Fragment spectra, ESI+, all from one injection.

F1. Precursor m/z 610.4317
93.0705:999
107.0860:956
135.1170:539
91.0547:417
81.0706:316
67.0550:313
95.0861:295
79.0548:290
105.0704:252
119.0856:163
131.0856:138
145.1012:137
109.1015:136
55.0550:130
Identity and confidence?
Likely formula C34H56O8 ([M+NH4]+, ion C34H60NO8+). Estimated probability 0.87. CE 27.5.
Peak formulas, by exact mass: 55.0550: C4H7+; 67.0550: C5H7+; 79.0548: C6H7+; 81.0706: C6H9+; 91.0547: C7H7+; 93.0705: C7H9+; 95.0861: C7H11+; 105.0704: C8H9+; 107.0860: C8H11+; 109.1015: C8H13+; 119.0856: C9H11+; 131.0856: C10H11+; 135.1170: C10H15+; 145.1012: C11H13+

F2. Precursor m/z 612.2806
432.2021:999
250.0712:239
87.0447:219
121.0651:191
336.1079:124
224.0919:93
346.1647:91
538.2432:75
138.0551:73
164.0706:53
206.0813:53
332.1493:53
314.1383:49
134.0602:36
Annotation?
Formula candidates: C33H42NO10+, score 0.63. If C33H42NO10+: fragment formulas: 538.2432 C30H36NO8+, 432.2021 C23H30NO7+, 346.1647 C19H24NO5+, 336.1079 C16H18NO7+, 332.1493 C18H22NO5+, 250.0712 C12H12NO5+, 224.0919 C11H14NO4+, 206.0813 C11H12NO3+, 164.0706 C9H10NO2+, 138.0551 C7H8NO2+, 121.0651 C8H9O+, 87.0447 C4H7O2+. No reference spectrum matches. CE 27.5.

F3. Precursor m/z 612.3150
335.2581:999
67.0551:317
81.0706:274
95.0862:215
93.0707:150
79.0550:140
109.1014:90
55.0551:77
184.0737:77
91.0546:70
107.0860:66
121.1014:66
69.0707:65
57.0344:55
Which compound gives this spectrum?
A weak lead: LPI 18:3, C27H47O12P, [M+NH4]+. Estimated probability 0.53. CE 27.5.
Peak formulas, by exact mass: 55.0551: C4H7+; 57.0344: C3H5O+; 67.0551: C5H7+; 69.0707: C5H9+; 79.0550: C6H7+; 81.0706: C6H9+; 91.0546: C7H7+; 93.0707: C7H9+; 95.0862: C7H11+; 107.0860: C8H11+; 109.1014: C8H13+; 121.1014: C9H13+; 184.0737: C5H15NO4P+; 335.2581: C21H35O3+

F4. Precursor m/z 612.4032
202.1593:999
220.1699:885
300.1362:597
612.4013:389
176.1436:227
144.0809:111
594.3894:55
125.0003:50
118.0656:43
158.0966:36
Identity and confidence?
Formula candidates: C33H59NO7P+, score 0.84; C40H54NO4+, score 0.14. The first would be C33H58NO7P as [M+H]+. If C33H59NO7P+: fragments: 300.1362 C14H23NO4P+, 220.1699 C14H22NO+, 202.1593 C14H20N+, 176.1436 C12H18N+, 144.0809 C10H10N+, 125.0003 C2H6O4P+, 118.0656 C8H8N+. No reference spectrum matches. CE 27.5.

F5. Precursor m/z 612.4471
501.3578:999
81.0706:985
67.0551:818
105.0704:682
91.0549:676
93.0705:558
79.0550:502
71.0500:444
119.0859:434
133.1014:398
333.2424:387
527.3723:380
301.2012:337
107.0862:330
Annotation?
Likely formula C34H58O8 ([M+NH4]+, ion C34H62NO8+). Estimated probability 0.78. CE 27.5.
Peak formulas, by exact mass: 67.0551: C5H7+; 71.0500: C4H7O+; 79.0550: C6H7+; 81.0706: C6H9+; 91.0549: C7H7+; 93.0705: C7H9+; 105.0704: C8H9+; 107.0862: C8H11+; 119.0859: C9H11+; 133.1014: C10H13+; 301.2012: C16H29O5+; 333.2424: C21H33O3+; 501.3578: C31H49O5+

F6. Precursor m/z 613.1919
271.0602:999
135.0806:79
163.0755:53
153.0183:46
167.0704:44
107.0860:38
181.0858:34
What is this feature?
Tentative composition C31H33O13+. Estimated probability 0.70. CE 27.5.
Peak formulas, by exact mass: 135.0806: C9H11O+; 153.0183: C7H5O4+; 163.0755: C10H11O2+; 167.0704: C9H11O3+; 271.0602: C15H11O5+

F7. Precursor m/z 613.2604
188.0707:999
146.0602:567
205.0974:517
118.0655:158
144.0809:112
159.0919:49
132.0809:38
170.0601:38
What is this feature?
Formula candidates: C28H41N2O13+, score 0.60. The first would be C28H37NO13 as [M+NH4]+. If C28H41N2O13+: peaks explained: 205.0974 C11H13N2O2+, 188.0707 C11H10NO2+, 159.0919 C10H11N2+, 146.0602 C9H8NO+, 144.0809 C10H10N+, 118.0655 C8H8N+. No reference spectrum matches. CE 27.5.

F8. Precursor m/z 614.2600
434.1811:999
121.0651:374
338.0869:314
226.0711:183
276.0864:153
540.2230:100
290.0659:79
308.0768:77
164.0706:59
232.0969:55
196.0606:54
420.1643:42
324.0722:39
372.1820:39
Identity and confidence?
Tentative composition C32H40NO11+. Estimated probability 0.59. CE 27.5.
Peak formulas, by exact mass: 121.0651: C8H9O+; 164.0706: C9H10NO2+; 196.0606: C9H10NO4+; 226.0711: C10H12NO5+; 232.0969: C13H14NO3+; 276.0864: C14H14NO5+; 290.0659: C14H12NO6+; 308.0768: C14H14NO7+; 338.0869: C15H16NO8+; 434.1811: C22H28NO8+; 540.2230: C29H34NO9+ (C3H6O2 lost)

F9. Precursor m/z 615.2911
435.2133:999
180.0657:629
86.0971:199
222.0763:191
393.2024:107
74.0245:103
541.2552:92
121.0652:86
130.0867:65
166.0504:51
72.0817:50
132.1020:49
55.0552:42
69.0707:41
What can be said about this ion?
Low-mass fragments fit 130.0867 C6H12NO2+, 121.0652 C8H9O+, 86.0971 C5H12N+. Formula candidates: C32H43N2O10+, score 0.21. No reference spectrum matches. CE 27.5.

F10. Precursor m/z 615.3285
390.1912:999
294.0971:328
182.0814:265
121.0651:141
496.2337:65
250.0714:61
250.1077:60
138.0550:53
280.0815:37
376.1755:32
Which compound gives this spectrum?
Low-mass fragments fit 138.0550 C7H8NO2+, 121.0651 C8H9O+. Formula candidates: C33H47N2O9+, score 0.30. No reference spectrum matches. CE 27.5.

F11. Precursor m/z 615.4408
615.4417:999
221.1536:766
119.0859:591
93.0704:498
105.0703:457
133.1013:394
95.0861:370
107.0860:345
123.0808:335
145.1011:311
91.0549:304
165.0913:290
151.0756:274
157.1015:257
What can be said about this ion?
Tentative composition C41H59O4+. Estimated probability 0.64. CE 27.5.
Peak formulas, by exact mass: 91.0549: C7H7+; 93.0704: C7H9+; 95.0861: C7H11+; 105.0703: C8H9+; 107.0860: C8H11+; 119.0859: C9H11+; 123.0808: C8H11O+; 133.1013: C10H13+; 145.1011: C11H13+; 151.0756: C9H11O2+; 157.1015: C12H13+; 165.0913: C10H13O2+; 221.1536: C14H21O2+; 615.4417: precursor

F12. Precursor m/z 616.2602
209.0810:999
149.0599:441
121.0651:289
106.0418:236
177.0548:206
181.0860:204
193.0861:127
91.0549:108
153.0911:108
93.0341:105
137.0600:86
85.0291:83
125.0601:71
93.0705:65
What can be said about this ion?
[M+NH4]+ of C28H38O14; a weak lead is COc1cc(C=CCO)cc(OC)c1OC(CO)C(O)c1cc(OC)c(OC2OC(CO)C(O)C(O)C2O)c(OC)c1 or something close to it. Estimated probability 0.52. CE 27.5.
Peak formulas, by exact mass: 85.0291: C4H5O2+; 91.0549: C7H7+; 93.0341: C6H5O+; 93.0705: C7H9+; 106.0418: C7H6O+•; 121.0651: C8H9O+; 125.0601: C7H9O2+; 137.0600: C8H9O2+; 149.0599: C9H9O2+; 153.0911: C9H13O2+; 177.0548: C10H9O3+; 181.0860: C10H13O3+; 193.0861: C11H13O3+; 209.0810: C11H13O4+

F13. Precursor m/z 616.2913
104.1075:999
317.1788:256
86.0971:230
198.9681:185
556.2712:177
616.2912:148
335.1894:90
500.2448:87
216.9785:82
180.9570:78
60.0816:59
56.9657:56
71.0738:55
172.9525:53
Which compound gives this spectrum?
Neutral losses: C2H4O2 to 556.2712. Low-mass fragments fit 104.1075 C5H14NO+, 86.0971 C5H12N+. No formula scored well. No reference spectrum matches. CE 27.5.

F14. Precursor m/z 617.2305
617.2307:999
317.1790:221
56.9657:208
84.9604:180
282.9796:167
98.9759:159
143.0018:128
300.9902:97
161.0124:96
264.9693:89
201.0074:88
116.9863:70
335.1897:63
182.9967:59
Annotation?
No formula scored well. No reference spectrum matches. CE 27.5.

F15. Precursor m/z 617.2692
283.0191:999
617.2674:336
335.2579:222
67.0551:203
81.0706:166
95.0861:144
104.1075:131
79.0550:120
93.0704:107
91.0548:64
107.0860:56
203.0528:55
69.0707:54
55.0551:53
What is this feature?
A weak lead: LPI 18:3, C27H47O12P, [M+Na]+. Estimated probability 0.62. CE 27.5.
Peak formulas, by exact mass: 55.0551: C4H7+; 67.0551: C5H7+; 69.0707: C5H9+; 79.0550: C6H7+; 81.0706: C6H9+; 91.0548: C7H7+; 93.0704: C7H9+; 95.0861: C7H11+; 107.0860: C8H11+; 203.0528: C6H12NaO6+; 283.0191: C6H13NaO9P+; 335.2579: C21H35O3+; 617.2674: precursor

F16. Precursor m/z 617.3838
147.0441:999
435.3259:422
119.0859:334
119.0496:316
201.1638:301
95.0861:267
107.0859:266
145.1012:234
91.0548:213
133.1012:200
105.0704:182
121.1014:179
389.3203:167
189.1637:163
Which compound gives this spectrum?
Likely formula C39H52O6 ([M+H]+, ion C39H53O6+). Estimated probability 0.84. CE 27.5.
Peak formulas, by exact mass: 91.0548: C7H7+; 95.0861: C7H11+; 105.0704: C8H9+; 107.0859: C8H11+; 119.0496: C8H7O+; 119.0859: C9H11+; 121.1014: C9H13+; 133.1012: C10H13+; 145.1012: C11H13+; 147.0441: C9H7O2+; 189.1637: C14H21+; 201.1638: C15H21+; 389.3203: C29H41+; 435.3259: C30H43O2+

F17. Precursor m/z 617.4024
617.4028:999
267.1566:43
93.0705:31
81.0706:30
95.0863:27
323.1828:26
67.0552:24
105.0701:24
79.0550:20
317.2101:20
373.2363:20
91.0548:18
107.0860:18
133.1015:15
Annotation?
Tentative composition C34H58NaO8+. Estimated probability 0.57. CE 27.5.
Peak formulas, by exact mass: 67.0552: C5H7+; 79.0550: C6H7+; 81.0706: C6H9+; 91.0548: C7H7+; 93.0705: C7H9+; 95.0863: C7H11+; 105.0701: C8H9+; 107.0860: C8H11+; 133.1015: C10H13+; 267.1566: C13H24NaO4+; 317.2101: C18H30NaO3+; 323.1828: C16H28NaO5+; 373.2363: C21H34NaO4+; 617.4028: precursor

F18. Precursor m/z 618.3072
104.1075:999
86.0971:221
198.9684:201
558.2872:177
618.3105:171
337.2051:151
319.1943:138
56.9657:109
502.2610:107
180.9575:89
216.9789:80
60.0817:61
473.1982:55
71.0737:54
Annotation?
Neutral losses: C2H4O2 to 558.2872. Low-mass fragments fit 104.1075 C5H14NO+, 86.0971 C5H12N+. Formula candidates: C31H49NNaO8S+, score 0.10. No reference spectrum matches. CE 27.5.

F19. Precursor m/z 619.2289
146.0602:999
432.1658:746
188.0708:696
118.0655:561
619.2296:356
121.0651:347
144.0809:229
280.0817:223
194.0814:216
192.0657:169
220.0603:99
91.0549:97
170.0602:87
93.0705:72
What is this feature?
Low-mass fragments fit 144.0809 C10H10N+, 121.0651 C8H9O+, 118.0655 C8H8N+, 93.0705 C7H9+, 91.0549 C7H7+. Formula candidates: C33H35N2O10+, score 0.31. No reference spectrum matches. CE 27.5.

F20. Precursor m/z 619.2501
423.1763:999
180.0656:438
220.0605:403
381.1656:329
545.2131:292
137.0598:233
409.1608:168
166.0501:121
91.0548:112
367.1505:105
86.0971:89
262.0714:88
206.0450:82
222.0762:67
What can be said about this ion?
Low-mass fragments fit 91.0548 C7H7+, 86.0971 C5H12N+. Formula candidates: C30H39N2O12+, score 0.25. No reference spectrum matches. CE 27.5.

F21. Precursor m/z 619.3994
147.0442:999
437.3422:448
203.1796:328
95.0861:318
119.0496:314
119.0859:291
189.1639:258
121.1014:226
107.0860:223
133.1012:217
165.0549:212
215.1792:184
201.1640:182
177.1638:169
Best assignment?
[M+H]+ of C39H54O6; a weak lead is 3-O-cis-Coumaroylmaslinic acid, CC1(C)CCC2(C(=O)O)CCC3(C)C(=CCC4C5(C)CC(O)C(OC(=O)C=Cc6ccc(O)cc6)C(C)(C)C5CCC43C)C2C1 or something close to it. Estimated probability 0.51. CE 27.5.
Peak formulas, by exact mass: 95.0861: C7H11+; 107.0860: C8H11+; 119.0496: C8H7O+; 119.0859: C9H11+; 121.1014: C9H13+; 133.1012: C10H13+; 147.0442: C9H7O2+; 165.0549: C9H9O3+; 177.1638: C13H21+; 189.1639: C14H21+; 201.1640: C15H21+; 203.1796: C15H23+; 215.1792: C16H23+; 437.3422: C30H45O2+
Possible structures for C39H54O6 [M+H]+ (probability): 3-O-cis-Coumaroylmaslinic acid, CC1(C)CCC2(C(=O)O)CCC3(C)C(=CCC4C5(C)CC(O)C(OC(=O)C=Cc6ccc(O)cc6)C(C)(C)C5CCC43C)C2C1, p=12%; CC1CCC2(C(=O)O)CCC3(C)C(=CCC4C5(C)CC(O)C(OC(=O)C=Cc6ccc(O)cc6)C(C)(C)C5CCC43C)C2C1C, p=7%; coumaroylhederagenin, CC1(C)CCC2(C(=O)O)CCC3(C)C(=CCC4C5(C)CCC(O)C(C)(COC(=O)C=Cc6ccc(O)cc6)C5CCC43C)C2C1, p=3%; none of these, p=78%

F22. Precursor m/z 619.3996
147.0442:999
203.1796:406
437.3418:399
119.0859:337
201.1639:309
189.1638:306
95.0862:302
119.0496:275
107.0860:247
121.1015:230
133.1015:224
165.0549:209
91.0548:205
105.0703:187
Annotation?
[M+H]+ of C39H54O6; a weak lead is 3-O-cis-Coumaroylmaslinic acid, CC1(C)CCC2(C(=O)O)CCC3(C)C(=CCC4C5(C)CC(O)C(OC(=O)C=Cc6ccc(O)cc6)C(C)(C)C5CCC43C)C2C1 or something close to it. Class: Prenol lipids. Estimated probability 0.51. CE 27.5.
Peak formulas, by exact mass: 91.0548: C7H7+; 95.0862: C7H11+; 105.0703: C8H9+; 107.0860: C8H11+; 119.0496: C8H7O+; 119.0859: C9H11+; 121.1015: C9H13+; 133.1015: C10H13+; 147.0442: C9H7O2+; 165.0549: C9H9O3+; 189.1638: C14H21+; 201.1639: C15H21+; 203.1796: C15H23+; 437.3418: C30H45O2+
Possible structures for C39H54O6 [M+H]+ (probability): 3-O-cis-Coumaroylmaslinic acid, CC1(C)CCC2(C(=O)O)CCC3(C)C(=CCC4C5(C)CC(O)C(OC(=O)C=Cc6ccc(O)cc6)C(C)(C)C5CCC43C)C2C1, p=12%; CC1CCC2(C(=O)O)CCC3(C)C(=CCC4C5(C)CC(O)C(OC(=O)C=Cc6ccc(O)cc6)C(C)(C)C5CCC43C)C2C1C, p=7%; coumaroylhederagenin, CC1(C)CCC2(C(=O)O)CCC3(C)C(=CCC4C5(C)CCC(O)C(C)(COC(=O)C=Cc6ccc(O)cc6)C5CCC43C)C2C1, p=3%; none of these, p=78%

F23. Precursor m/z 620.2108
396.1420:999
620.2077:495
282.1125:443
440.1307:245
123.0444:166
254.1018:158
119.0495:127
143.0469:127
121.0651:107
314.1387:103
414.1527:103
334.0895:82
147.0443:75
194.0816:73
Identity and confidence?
Low-mass fragments fit 123.0444 C7H7O2+, 121.0651 C8H9O+. No formula scored well. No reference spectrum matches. CE 27.5.

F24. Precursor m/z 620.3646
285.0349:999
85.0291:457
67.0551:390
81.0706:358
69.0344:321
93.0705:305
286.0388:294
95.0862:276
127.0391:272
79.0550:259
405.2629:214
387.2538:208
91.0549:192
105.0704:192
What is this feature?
Ion formula C30H54NO12+; adduct and structure open. Estimated probability 1.00. CE 27.5.
Peak formulas, by exact mass: 67.0551: C5H7+; 69.0344: C4H5O+; 79.0550: C6H7+; 81.0706: C6H9+; 85.0291: C4H5O2+; 91.0549: C7H7+; 93.0705: C7H9+; 95.0862: C7H11+; 105.0704: C8H9+; 127.0391: C6H7O3+

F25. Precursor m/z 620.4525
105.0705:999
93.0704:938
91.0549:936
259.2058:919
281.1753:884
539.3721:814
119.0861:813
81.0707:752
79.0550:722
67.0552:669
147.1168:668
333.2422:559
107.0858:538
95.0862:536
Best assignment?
Likely formula C36H58O7 ([M+NH4]+, ion C36H62NO7+). Estimated probability 0.85. CE 27.5.
Peak formulas, by exact mass: 67.0552: C5H7+; 79.0550: C6H7+; 81.0707: C6H9+; 91.0549: C7H7+; 93.0704: C7H9+; 95.0862: C7H11+; 105.0705: C8H9+; 107.0858: C8H11+; 119.0861: C9H11+; 147.1168: C11H15+; 259.2058: C18H27O+; 281.1753: C16H25O4+; 333.2422: C21H33O3+

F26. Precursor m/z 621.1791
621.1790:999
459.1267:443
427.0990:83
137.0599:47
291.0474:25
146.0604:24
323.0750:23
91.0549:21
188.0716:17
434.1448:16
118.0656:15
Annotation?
[M+Na]+ of C27H34O15; a weak lead is 10-Acetoxyoleuropein, COC(=O)C1=COC(OC2OC(CO)C(O)C(O)C2O)C(=CCOC(C)=O)C1CC(=O)OCCc1ccc(O)c(O)c1 or something close to it. Estimated probability 0.58. CE 27.5.
Peak formulas, by exact mass: 91.0549: C7H7+; 137.0599: C8H9O2+; 291.0474: C12H12NaO7+; 323.0750: C13H16NaO8+; 459.1267: C21H24NaO10+; 621.1790: precursor
Possible structures for C27H34O15 [M+Na]+ (probability): 10-Acetoxyoleuropein, COC(=O)C1=COC(OC2OC(CO)C(O)C(O)C2O)C(=CCOC(C)=O)C1CC(=O)OCCc1ccc(O)c(O)c1, p=58%; none of these, p=42%

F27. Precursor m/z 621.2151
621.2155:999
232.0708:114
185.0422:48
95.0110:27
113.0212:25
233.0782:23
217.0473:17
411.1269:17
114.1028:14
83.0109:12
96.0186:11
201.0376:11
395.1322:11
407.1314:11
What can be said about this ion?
[M+Na]+ of C28H38O14; a weak lead is COc1cc(C(O)C(COC2OC(CO)C(O)C(O)C2O)Oc2c(OC)cc(C=CCO)cc2OC)cc(OC)c1O or something close to it. Estimated probability 0.52. CE 27.5.
Peak formulas, by exact mass: 83.0109: C2H4NaO2+; 95.0110: C3H4NaO2+; 113.0212: C3H6NaO3+; 185.0422: C6H10NaO5+; 201.0376: C6H10NaO6+; 217.0473: C10H10NaO4+; 232.0708: C11H13NaO4+•; 233.0782: C11H14NaO4+; 395.1322: C17H24NaO9+; 407.1314: C18H24NaO9+; 411.1269: C17H24NaO10+; 621.2155: precursor
Possible structures for C28H38O14 [M+Na]+ (probability): COc1cc(C(O)C(COC2OC(CO)C(O)C(O)C2O)Oc2c(OC)cc(C=CCO)cc2OC)cc(OC)c1O, p=12%; COc1cc(C(O)C(COC2C(O)OC(CO)C(O)C2O)Oc2c(OC)cc(C=CCO)cc2OC)cc(OC)c1O, p=4%; COc1cc(C(OC2OC(CO)C(O)C(O)C2O)C(CO)Oc2c(OC)cc(C=CCO)cc2OC)cc(OC)c1O, p=4%; none of these, p=80%

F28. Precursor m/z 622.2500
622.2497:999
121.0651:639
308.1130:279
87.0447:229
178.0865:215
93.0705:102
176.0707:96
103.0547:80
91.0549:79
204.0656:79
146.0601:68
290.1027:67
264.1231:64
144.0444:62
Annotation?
Tentative composition C30H40NO13+. Estimated probability 0.83. CE 27.5.
Peak formulas, by exact mass: 87.0447: C4H7O2+; 91.0549: C7H7+; 93.0705: C7H9+; 103.0547: C8H7+; 121.0651: C8H9O+; 144.0444: C9H6NO+; 146.0601: C9H8NO+; 176.0707: C10H10NO2+; 178.0865: C10H12NO2+; 204.0656: C11H10NO3+; 264.1231: C14H18NO4+; 290.1027: C15H16NO5+; 308.1130: C15H18NO6+; 622.2497: precursor

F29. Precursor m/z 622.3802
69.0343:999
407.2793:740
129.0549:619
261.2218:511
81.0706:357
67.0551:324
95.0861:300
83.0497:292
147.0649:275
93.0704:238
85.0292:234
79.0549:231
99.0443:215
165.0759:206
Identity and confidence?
Tentative composition C30H56NO12+. Estimated probability 0.58. CE 27.5.
Peak formulas, by exact mass: 67.0551: C5H7+; 69.0343: C4H5O+; 79.0549: C6H7+; 81.0706: C6H9+; 83.0497: C5H7O+; 85.0292: C4H5O2+; 93.0704: C7H9+; 95.0861: C7H11+; 99.0443: C5H7O2+; 129.0549: C6H9O3+; 147.0649: C6H11O4+; 165.0759: C6H13O5+; 261.2218: C18H29O+

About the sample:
Source given for the study: Osmanthus fragrans
Acquired on: Q Exactive
Data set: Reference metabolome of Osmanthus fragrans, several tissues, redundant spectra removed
